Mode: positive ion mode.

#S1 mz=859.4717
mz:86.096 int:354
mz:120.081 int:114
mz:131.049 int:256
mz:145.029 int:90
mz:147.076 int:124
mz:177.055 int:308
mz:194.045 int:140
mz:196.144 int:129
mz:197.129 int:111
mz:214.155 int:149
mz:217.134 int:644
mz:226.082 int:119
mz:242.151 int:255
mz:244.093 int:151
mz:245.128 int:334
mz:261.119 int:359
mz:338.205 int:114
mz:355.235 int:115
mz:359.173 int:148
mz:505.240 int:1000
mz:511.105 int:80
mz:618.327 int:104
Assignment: Ion C40H63N10O11+, likely [M+H]+ of C40H62N10O11; structure open. Estimated probability 0.80. It comes off at 2.8 min.

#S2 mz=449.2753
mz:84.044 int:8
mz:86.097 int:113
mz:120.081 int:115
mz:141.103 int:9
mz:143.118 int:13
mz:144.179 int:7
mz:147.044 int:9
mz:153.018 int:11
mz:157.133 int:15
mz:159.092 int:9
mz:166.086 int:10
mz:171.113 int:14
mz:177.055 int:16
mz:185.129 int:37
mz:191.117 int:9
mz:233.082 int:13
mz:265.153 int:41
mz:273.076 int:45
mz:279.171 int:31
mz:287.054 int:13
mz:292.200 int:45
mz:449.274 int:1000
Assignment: Best ion formula, uncertain: C23H37N4O5+. Estimated probability 0.80. It comes off at 2.8 min.

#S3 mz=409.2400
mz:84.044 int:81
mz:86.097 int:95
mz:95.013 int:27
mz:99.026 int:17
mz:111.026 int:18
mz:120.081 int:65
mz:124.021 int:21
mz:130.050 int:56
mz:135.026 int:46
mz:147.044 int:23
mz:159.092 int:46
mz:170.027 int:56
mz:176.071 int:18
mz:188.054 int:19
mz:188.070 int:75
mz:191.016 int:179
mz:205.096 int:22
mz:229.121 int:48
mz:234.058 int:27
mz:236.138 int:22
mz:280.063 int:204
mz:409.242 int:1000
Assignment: Fragments with one fitting formula: 159.092 C10H11N2+, 130.050 C5H8NO3+, 120.081 C8H10N+, 95.013 C5H3O2+, 86.097 C5H12N+, 84.044 C4H6NO+. Formula: undetermined. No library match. It comes off at 2.8 min.

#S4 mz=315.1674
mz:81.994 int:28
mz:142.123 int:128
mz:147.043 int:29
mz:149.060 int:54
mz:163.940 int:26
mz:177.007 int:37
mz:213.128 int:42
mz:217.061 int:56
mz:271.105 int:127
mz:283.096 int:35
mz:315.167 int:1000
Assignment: Ion C16H24N2NaO3+, likely [M+Na]+ of C16H24N2O3; structure open. Estimated probability 0.88. It comes off at 2.9 min.
Structure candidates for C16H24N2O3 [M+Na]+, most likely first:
  Carteolol, CC(C)(C)NCC(O)COc1cccc2c1CCC(=O)N2 0.18
  none of these 0.82

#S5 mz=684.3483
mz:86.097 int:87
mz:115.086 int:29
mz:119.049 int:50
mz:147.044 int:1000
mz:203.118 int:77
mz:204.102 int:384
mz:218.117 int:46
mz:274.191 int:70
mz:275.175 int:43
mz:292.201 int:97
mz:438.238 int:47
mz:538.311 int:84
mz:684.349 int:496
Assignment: Fragments with one fitting formula: 86.097 C5H12N+. Formula candidates: C36H50N3O10+ (score 0.10, explains 100%). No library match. It comes off at 2.9 min.

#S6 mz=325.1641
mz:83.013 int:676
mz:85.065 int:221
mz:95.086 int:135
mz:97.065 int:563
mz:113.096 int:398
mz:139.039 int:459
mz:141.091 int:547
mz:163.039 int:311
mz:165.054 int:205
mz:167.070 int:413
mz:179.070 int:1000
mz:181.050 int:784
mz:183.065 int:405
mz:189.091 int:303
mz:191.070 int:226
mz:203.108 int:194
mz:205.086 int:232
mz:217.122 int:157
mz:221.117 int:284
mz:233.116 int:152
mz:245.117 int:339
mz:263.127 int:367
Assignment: Best ion formula, uncertain: C17H25O6+. Estimated probability 0.81. It comes off at 2.9 min.

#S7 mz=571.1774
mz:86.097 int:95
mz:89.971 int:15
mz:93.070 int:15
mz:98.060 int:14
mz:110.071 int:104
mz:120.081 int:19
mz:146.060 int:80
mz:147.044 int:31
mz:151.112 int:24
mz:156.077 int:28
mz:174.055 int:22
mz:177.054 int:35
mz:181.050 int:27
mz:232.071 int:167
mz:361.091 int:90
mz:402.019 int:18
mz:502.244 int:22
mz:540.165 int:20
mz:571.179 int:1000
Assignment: Fragments with one fitting formula: 151.112 C10H15O+, 120.081 C8H10N+, 110.071 C5H8N3+, 98.060 C5H8NO+, 93.070 C7H9+, 86.097 C5H12N+. Formula: undetermined. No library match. It comes off at 2.9 min.

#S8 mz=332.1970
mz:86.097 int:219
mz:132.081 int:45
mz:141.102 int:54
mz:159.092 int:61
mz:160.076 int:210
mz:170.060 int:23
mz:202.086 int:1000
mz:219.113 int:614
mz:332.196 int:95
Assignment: Tentatively COC(=O)C(Cc1c[nH]c2ccccc12)NC(=O)C(N)CC(C)C or a related isomer (C18H25N3O3, [M+H]+). Likely class: Carboxylic acids and derivatives. Estimated probability 0.61. It comes off at 3.0 min.
Structure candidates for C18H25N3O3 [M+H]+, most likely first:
  COC(=O)C(Cc1c[nH]c2ccccc12)NC(=O)C(N)CC(C)C 0.61
  CCC(C)C(N)C(=O)NC(Cc1c[nH]c2ccccc12)C(=O)OC 0.18
  none of these 0.21

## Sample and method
Organism or sample type: Zea mays, Bacillus subtilis
Acquired on: Q-Exactive
Preparation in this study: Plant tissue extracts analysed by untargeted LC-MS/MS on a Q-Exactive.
Sample: time: time point T4; material: seed
Dataset: Corn Time Laps II
Repository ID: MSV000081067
